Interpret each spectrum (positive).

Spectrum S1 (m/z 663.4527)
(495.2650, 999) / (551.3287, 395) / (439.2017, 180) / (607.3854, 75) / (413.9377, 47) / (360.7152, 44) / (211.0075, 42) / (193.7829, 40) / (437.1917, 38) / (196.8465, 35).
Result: [M+H]+ of C42H63O4P; probably Tris(2,4-di-tert-butylphenyl)phosphate, CC(C)(C)c1ccc(OP(=O)(Oc2ccc(C(C)(C)C)cc2C(C)(C)C)Oc2ccc(C(C)(C)C)cc2C(C)(C)C)c(C(C)(C)C)c1 or a near isomer. Confidence 0.74. Elutes at 86.6 min.
Chance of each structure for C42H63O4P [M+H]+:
- Tris(2,4-di-tert-butylphenyl)phosphate, CC(C)(C)c1ccc(OP(=O)(Oc2ccc(C(C)(C)C)cc2C(C)(C)C)Oc2ccc(C(C)(C)C)cc2C(C)(C)C)c(C(C)(C)C)c1: 0.43
- tris(3,5-ditert-butylphenyl) phosphate, CC(C)(C)c1cc(OP(=O)(Oc2cc(C(C)(C)C)cc(C(C)(C)C)c2)Oc2cc(C(C)(C)C)cc(C(C)(C)C)c2)cc(C(C)(C)C)c1: 0.04
- none of these: 0.53
Assigned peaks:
- 551.3287 C34H48O4P+ loss of C8H16
- 495.2650 C30H40O4P+ loss of C12H24
- 439.2017 C26H32O4P+

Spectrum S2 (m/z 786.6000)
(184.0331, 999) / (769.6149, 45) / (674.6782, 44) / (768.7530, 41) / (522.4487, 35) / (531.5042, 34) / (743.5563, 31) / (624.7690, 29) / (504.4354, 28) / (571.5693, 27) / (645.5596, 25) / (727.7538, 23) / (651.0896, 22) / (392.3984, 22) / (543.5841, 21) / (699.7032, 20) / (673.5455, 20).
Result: Best ion formula, uncertain: C44H85NO8P+. Elutes at 86.9 min.

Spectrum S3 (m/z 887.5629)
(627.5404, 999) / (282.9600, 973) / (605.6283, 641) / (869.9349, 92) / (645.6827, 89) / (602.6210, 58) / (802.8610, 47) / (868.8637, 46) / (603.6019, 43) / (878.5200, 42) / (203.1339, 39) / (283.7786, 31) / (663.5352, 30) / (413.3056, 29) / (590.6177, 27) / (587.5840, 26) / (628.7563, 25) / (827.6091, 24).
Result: Best ion formula, uncertain: C47H84O13P+. Elutes at 86.9 min.

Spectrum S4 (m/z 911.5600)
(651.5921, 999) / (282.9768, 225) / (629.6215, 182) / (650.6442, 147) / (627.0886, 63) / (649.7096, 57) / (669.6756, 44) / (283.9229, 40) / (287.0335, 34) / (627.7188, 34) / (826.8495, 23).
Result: Tentatively the lipid PI 40:6 (C49H83O13P, [M+H]+). A better scan would help confirm this. Confidence 0.66. Elutes at 87.0 min.
Assigned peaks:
- 651.5921 C41H79O5+
- 629.6215 C43H81O2+

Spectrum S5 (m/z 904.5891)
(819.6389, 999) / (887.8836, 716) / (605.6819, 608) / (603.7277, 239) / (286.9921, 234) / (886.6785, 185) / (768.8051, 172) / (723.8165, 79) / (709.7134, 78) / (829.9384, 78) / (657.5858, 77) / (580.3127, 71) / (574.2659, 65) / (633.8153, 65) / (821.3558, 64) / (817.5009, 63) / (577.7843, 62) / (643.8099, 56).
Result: Best ion formula, uncertain: C47H87NO13P+. Much of the strong signal is not assigned to this ion. Elutes at 87.1 min.

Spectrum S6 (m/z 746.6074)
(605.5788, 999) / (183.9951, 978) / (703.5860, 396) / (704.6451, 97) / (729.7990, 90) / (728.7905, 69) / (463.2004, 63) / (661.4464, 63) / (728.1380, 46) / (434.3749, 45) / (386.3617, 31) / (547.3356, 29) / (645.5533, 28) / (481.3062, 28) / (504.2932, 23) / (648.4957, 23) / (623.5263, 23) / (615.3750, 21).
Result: Formula candidates: C42H85NO7P+, score 0.17. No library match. Elutes at 87.5 min.

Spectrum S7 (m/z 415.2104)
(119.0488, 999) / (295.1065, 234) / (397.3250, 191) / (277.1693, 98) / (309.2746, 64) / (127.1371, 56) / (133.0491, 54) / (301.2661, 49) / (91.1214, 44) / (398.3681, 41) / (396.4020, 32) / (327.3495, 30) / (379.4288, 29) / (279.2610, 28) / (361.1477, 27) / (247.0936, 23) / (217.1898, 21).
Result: Best ion formula, uncertain: C24H31O6+. Confidence 0.55. Elutes at 87.5 min.
Chance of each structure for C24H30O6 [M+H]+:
- Cc1cccc(C(=O)OOC(C)(C)CCC(C)(C)OOC(=O)c2cccc(C)c2)c1: 0.10
- none of these: 0.90
Assigned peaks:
- 133.0491 C5H9O4+
- 119.0488 C8H7O+

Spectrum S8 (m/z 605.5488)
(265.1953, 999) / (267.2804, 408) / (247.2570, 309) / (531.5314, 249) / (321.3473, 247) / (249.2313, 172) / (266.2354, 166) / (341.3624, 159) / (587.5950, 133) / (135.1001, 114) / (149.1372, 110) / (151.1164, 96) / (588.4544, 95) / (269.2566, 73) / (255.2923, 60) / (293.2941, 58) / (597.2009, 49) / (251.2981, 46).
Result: Best ion formula, uncertain: C39H73O4+. Elutes at 87.6 min.

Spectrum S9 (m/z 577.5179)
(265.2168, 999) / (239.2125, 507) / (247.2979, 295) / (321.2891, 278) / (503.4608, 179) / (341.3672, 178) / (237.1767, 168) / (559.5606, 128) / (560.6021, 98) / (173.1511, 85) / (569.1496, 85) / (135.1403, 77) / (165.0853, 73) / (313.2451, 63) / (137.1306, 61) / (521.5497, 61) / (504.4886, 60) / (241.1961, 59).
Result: Best ion formula, uncertain: C37H69O4+. Elutes at 87.6 min.

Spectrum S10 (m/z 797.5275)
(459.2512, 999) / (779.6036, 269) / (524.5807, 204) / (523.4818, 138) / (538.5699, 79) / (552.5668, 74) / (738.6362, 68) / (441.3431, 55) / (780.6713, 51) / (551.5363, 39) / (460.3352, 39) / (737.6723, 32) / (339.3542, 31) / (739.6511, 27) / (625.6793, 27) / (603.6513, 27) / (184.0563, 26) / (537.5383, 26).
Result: Ion C42H79NaO10P+, likely [M+Na]+ of C42H79O10P; structure open. A better scan would help confirm this. Confidence 0.72. Elutes at 87.7 min.
Assigned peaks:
- 459.2512 C23H40O7P+

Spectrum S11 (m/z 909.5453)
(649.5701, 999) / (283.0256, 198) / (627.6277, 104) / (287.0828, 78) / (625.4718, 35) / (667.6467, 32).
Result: Tentatively the lipid PI 38:4 (C47H83O13P, [M+Na]+). A better scan would help confirm this. Confidence 0.69. Elutes at 87.9 min.

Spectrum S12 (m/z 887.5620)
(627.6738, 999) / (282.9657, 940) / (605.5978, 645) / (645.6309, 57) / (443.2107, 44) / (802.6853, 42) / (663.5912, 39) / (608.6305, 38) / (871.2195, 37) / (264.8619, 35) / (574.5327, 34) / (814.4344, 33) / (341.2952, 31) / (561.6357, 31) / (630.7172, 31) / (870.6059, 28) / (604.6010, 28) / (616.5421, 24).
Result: Best ion formula, uncertain: C47H84O13P+. A better scan would help confirm this. Elutes at 88.0 min.

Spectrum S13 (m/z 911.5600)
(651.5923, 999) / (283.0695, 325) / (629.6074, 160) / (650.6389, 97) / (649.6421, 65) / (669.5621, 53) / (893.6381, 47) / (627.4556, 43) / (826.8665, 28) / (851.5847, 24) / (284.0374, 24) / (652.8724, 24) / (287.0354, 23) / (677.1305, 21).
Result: Probably PI 38:3, C47H85O13P, as [M+Na]+. A better scan would help confirm this. Confidence 0.90. Elutes at 88.1 min.
Assigned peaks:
- 669.5621 C38H78NaO7+
- 629.6074 C39H81O5+
- 283.0695 C11H17NaO5P+

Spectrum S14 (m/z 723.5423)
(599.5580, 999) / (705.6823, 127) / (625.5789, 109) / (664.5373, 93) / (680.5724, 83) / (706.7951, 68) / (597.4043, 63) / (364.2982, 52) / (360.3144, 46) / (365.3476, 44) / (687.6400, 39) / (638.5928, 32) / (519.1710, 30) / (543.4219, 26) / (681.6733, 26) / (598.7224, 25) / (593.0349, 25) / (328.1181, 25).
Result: Formula candidates: C39H81O7P2+, score 0.15; C41H76N2O6P+, score 0.13. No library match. Elutes at 88.2 min.

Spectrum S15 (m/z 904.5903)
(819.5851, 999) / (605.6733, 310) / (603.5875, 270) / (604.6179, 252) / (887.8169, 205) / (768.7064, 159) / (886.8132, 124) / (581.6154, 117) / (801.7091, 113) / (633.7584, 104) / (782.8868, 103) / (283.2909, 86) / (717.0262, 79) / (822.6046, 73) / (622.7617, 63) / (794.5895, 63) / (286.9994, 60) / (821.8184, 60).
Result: Best ion formula, uncertain: C47H87NO13P+. Likely class: Glycerophospholipids. Confidence 0.60. Elutes at 88.2 min.
Assigned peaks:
- 603.5875 C44H75+

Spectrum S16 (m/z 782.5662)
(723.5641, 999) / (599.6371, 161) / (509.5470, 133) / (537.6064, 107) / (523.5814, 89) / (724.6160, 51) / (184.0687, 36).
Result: Best ion formula, uncertain: C42H82NNaO8P+. A better scan would help confirm this. Elutes at 88.5 min.

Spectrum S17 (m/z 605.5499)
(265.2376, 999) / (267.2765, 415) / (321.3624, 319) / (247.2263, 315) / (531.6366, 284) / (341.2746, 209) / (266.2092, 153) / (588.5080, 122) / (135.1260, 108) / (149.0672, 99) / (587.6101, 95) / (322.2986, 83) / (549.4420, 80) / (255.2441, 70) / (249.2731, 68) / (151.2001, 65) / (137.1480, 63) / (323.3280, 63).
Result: Best ion formula, uncertain: C39H73O4+. Much of the strong signal is not assigned to this ion. Elutes at 88.7 min.

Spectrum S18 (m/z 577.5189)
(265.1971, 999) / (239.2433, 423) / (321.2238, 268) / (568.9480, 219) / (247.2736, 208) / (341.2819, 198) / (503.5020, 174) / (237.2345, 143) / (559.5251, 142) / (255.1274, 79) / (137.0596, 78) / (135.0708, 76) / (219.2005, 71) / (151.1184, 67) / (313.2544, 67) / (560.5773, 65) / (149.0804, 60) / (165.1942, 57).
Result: Ion formula C37H69O4+; adduct and structure open. A better scan would help confirm this. Elutes at 88.7 min.

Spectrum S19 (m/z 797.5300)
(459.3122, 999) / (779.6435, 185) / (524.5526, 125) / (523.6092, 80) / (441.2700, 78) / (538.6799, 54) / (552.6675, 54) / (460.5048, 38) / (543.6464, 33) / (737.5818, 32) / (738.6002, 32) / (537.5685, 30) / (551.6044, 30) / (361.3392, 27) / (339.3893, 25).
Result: Best ion formula, uncertain: C42H79NaO10P+. A better scan would help confirm this. Elutes at 88.8 min.

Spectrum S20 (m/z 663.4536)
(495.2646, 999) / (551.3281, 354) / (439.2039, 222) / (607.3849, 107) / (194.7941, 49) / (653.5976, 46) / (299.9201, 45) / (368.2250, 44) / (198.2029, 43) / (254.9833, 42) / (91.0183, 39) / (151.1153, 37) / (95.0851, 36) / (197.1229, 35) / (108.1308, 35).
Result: [M+H]+ of C42H63O4P; probably Tris(2,4-di-tert-butylphenyl)phosphate, CC(C)(C)c1ccc(OP(=O)(Oc2ccc(C(C)(C)C)cc2C(C)(C)C)Oc2ccc(C(C)(C)C)cc2C(C)(C)C)c(C(C)(C)C)c1 or a near isomer. Confidence 0.73. Elutes at 88.8 min.
Chance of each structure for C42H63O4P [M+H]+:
- Tris(2,4-di-tert-butylphenyl)phosphate, CC(C)(C)c1ccc(OP(=O)(Oc2ccc(C(C)(C)C)cc2C(C)(C)C)Oc2ccc(C(C)(C)C)cc2C(C)(C)C)c(C(C)(C)C)c1: 0.42
- tris(3,5-ditert-butylphenyl) phosphate, CC(C)(C)c1cc(OP(=O)(Oc2cc(C(C)(C)C)cc(C(C)(C)C)c2)Oc2cc(C(C)(C)C)cc(C(C)(C)C)c2)cc(C(C)(C)C)c1: 0.04
- none of these: 0.54
Assigned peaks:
- 551.3281 C34H48O4P+ loss of C8H16
- 495.2646 C30H40O4P+ loss of C12H24
- 439.2039 C26H32O4P+

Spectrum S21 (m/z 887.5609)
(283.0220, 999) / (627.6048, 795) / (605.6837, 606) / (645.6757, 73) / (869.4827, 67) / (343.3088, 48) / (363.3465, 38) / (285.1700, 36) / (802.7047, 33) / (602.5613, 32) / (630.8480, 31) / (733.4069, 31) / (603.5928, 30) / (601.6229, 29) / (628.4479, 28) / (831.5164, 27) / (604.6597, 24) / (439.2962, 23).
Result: Tentatively the lipid PI 36:1 (C45H85O13P, [M+Na]+). A better scan would help confirm this. Confidence 0.69. Elutes at 89.0 min.

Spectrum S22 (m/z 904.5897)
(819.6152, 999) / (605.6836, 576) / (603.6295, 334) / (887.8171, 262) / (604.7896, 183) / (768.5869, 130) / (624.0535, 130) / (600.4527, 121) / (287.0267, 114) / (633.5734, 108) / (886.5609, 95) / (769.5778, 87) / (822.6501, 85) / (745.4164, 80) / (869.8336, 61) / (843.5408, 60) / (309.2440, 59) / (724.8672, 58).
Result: Best ion formula, uncertain: C47H87NO13P+. Elutes at 89.2 min.

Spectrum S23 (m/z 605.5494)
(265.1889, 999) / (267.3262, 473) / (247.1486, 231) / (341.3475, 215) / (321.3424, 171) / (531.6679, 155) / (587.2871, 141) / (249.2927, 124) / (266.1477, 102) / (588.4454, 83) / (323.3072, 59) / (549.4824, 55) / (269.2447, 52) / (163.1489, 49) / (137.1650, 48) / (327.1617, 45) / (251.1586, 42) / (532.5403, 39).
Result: Ion formula C39H73O4+; adduct and structure open. A better scan would help confirm this. Much of the strong signal is not assigned to this ion. Elutes at 89.7 min.

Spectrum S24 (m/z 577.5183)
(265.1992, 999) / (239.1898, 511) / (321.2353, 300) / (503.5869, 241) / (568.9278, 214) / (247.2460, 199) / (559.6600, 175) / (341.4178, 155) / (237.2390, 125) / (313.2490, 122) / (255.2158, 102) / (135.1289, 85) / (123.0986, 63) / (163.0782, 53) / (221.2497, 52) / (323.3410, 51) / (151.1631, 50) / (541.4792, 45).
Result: Ion formula C37H69O4+; adduct and structure open. A better scan would help confirm this. Much of the strong signal is not assigned to this ion. Elutes at 89.8 min.

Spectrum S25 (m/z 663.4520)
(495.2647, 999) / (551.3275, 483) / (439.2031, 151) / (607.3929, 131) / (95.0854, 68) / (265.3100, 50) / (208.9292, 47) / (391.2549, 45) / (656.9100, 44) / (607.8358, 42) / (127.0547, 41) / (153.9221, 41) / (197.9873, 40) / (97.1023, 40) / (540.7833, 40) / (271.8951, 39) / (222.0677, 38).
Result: [M+H]+ of C42H63O4P; probably Tris(2,4-di-tert-butylphenyl)phosphate, CC(C)(C)c1ccc(OP(=O)(Oc2ccc(C(C)(C)C)cc2C(C)(C)C)Oc2ccc(C(C)(C)C)cc2C(C)(C)C)c(C(C)(C)C)c1 or a near isomer. Likely class: Organic phosphoric acids and derivatives. Confidence 0.73. Elutes at 89.8 min.
Chance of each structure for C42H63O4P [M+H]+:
- Tris(2,4-di-tert-butylphenyl)phosphate, CC(C)(C)c1ccc(OP(=O)(Oc2ccc(C(C)(C)C)cc2C(C)(C)C)Oc2ccc(C(C)(C)C)cc2C(C)(C)C)c(C(C)(C)C)c1: 0.42
- tris(3,5-ditert-butylphenyl) phosphate, CC(C)(C)c1cc(OP(=O)(Oc2cc(C(C)(C)C)cc(C(C)(C)C)c2)Oc2cc(C(C)(C)C)cc(C(C)(C)C)c2)cc(C(C)(C)C)c1: 0.04
- none of these: 0.54
Assigned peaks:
- 607.3929 C38H56O4P+ loss of C4H8
- 551.3275 C34H48O4P+ loss of C8H16
- 495.2647 C30H40O4P+ loss of C12H24
- 439.2031 C26H32O4P+
- 127.0547 C10H7+
- 95.0854 C7H11+

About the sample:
Source: Homo sapiens
Instrument: LTQ Orbitrap Velos
Preparation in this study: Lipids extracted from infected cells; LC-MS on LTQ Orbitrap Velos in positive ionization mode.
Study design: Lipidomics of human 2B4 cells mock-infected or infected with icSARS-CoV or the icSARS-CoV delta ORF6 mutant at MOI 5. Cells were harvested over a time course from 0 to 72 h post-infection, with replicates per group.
Sample: strain: 2B4; dose: MOI 5; material: cells; method: lipidomics, positive ionization, LTQ Orbitrap Velos; time: 48 h post-infection; treatment: icSARS-CoV delta ORF6 mutant infection
Project: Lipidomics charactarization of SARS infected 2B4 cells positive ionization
